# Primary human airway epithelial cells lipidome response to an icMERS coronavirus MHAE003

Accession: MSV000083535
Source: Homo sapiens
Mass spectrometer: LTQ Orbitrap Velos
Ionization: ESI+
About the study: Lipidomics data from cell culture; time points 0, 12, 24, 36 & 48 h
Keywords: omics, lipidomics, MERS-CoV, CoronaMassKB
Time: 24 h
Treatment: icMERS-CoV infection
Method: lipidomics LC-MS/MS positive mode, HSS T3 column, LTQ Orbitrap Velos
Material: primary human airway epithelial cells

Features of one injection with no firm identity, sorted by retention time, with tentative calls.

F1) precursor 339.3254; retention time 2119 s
93.0699 (7, C7H9+), 95.0856 (37, C7H11+), 97.1012 (20, C7H13+), 107.0855 (9, C8H11+), 109.1012 (24, C8H13+), 111.1168 (10, C8H15+), 114.0549 (10), 121.1011 (16, C9H13+), 123.1169 (15, C9H15+), 135.1167 (13, C10H15+), 149.1319 (9, C11H17+), 256.2632 (100), 257.2667 (38), 321.3145 (12, C22H41O+ (H2O lost))
ID: Ion C22H43O2+, likely [M+H]+ of C22H42O2; structure open. (p = 0.89)

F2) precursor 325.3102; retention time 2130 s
95.0856 (11, C7H11+), 97.0649 (3, C6H9O+), 97.1013 (8, C7H13+), 109.1012 (9, C8H13+), 111.0806 (3, C7H11O+), 111.1169 (5, C8H15+), 121.1012 (5, C9H13+), 123.1169 (5, C9H15+), 135.1168 (8, C10H15+), 149.1324 (6, C11H17+), 282.3150 (3), 289.2888 (7, C21H37+ (2 H2O lost)), 307.2995 (31, C21H39O+ (H2O lost)), 325.3080 (100, C21H41O2+ (precursor))
ID: Ion C21H41O2+, likely [M+H]+ of C21H40O2; structure open. Class: Fatty Acyls. (p = 0.94)

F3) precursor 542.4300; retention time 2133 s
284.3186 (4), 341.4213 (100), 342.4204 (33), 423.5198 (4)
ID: Ion formula probably C31H58NO6+. The selected precursor is its M+2 isotope peak.
